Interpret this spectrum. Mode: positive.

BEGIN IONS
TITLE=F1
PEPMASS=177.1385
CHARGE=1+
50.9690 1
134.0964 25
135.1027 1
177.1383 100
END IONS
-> C11H17N2+; most likely C11H16N2 as [M+H]+. No structure assigned. A better scan would help confirm this. Estimated probability 0.81. Retention 0.0 min.
Assigned peaks: 177.1383: precursor; 134.0964: C9H12N+ (C2H5N lost)

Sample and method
Mass spectrometer: Q Exactive
Study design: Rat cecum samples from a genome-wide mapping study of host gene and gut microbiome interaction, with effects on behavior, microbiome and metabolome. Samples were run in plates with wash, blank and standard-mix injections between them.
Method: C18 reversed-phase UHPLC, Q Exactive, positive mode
Run type: blank
Study: SEED - Rat Cecum
